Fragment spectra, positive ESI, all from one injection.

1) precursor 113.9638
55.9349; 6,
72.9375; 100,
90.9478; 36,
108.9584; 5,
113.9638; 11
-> Likely inorganic or metal-containing ion. It comes off at 49 s.

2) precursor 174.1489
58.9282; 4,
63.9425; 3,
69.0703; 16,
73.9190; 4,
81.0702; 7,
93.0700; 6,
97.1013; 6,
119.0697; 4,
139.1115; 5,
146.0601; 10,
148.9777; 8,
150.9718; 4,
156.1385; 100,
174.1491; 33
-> Tentatively 9-aminononanoic acid, NCCCCCCCCC(=O)O (C9H19NO2, [M+H]+). It comes off at 105 s.
Candidates for C9H19NO2 [M+H]+, with the chance of each: 9-aminononanoic acid, NCCCCCCCCC(=O)O (0.65) | other (0.35)
Peak assignments: 69.0703: C5H9+ | 81.0702: C6H9+ | 93.0700: C7H9+ | 97.1013: C7H13+ | 139.1115: C9H15O+ | 156.1385: C9H18NO+ | 174.1491: C9H20NO2+ (precursor)

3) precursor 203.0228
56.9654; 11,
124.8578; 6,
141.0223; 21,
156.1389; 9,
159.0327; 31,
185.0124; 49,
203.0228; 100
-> Probably not a sample metabolite as such: calcium adduct ion, CaC6H11O5+. It comes off at 41 s.

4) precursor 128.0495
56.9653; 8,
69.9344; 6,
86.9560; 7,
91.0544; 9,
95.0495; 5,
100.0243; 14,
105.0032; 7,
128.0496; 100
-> Ion formula probably C9H6N+. This ion alone may not settle the call. It comes off at 65 s.

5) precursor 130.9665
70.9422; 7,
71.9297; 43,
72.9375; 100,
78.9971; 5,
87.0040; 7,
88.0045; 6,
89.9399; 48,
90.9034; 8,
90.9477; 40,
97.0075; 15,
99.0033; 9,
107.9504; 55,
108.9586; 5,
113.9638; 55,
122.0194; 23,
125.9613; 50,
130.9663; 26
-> Likely inorganic or metal-containing ion. It comes off at 64 s.

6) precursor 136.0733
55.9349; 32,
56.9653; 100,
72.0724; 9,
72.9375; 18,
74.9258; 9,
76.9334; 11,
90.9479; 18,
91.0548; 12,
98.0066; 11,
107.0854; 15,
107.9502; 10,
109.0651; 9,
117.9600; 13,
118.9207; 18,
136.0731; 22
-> Likely inorganic or metal-containing ion. It comes off at 54 s.

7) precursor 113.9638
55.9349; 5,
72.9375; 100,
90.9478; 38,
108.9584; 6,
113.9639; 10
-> Likely inorganic or metal-containing ion. It comes off at 94 s.

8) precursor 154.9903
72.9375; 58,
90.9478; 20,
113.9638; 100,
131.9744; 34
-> Likely inorganic or metal-containing ion. It comes off at 112 s.

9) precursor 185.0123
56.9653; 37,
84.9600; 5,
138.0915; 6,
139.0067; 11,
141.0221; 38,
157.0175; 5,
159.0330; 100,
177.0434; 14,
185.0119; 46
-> Probably not a sample metabolite as such: calcium adduct ion, CaC6H9O4+. It comes off at 42 s.

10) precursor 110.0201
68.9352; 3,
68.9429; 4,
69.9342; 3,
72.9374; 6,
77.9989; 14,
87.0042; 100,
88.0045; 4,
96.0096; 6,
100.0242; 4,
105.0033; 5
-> Probably not a sample metabolite as such: magnesium adduct ion, MgC2H4N3O+. It comes off at 50 s.

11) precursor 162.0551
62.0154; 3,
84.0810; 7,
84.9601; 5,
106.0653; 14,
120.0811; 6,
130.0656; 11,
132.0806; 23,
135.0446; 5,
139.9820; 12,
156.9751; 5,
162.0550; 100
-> Ion formula probably C9H8NO2+. It comes off at 36 s.

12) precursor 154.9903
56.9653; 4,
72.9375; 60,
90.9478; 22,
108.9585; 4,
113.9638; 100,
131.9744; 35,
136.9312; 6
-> Likely inorganic or metal-containing ion. It comes off at 78 s.

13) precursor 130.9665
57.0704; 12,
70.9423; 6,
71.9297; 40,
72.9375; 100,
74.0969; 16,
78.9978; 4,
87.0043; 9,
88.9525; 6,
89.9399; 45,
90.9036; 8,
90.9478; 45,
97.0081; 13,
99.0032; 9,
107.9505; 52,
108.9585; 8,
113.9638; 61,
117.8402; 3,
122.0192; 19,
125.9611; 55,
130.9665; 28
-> Likely inorganic or metal-containing ion. It comes off at 95 s.

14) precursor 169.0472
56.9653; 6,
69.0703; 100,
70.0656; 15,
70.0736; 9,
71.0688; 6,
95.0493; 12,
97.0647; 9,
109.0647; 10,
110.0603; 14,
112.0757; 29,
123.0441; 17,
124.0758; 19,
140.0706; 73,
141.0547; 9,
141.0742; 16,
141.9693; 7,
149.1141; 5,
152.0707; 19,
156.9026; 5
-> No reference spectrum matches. No confident formula. Small ions: 97.0647 C6H9O+, 69.0703 C5H9+. It comes off at 40 s.

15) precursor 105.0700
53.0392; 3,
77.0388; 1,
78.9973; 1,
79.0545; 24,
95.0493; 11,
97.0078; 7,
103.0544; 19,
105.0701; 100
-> Ion formula C8H9+; adduct and structure open. It comes off at 37 s.

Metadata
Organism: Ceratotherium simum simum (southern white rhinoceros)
Acquired on: Q Exactive
Sample: extract: methanol-water (1:1); health: healthy; material: feces; setting: zoo; method: C18 reverse phase, positive ESI, Q Exactive; latitude and longitude as deposited: 32.88 N, 117.23 W; sex: female
Title: SD Zoo - Rhino fecal samples 2019
Keywords: Rhino, fecal
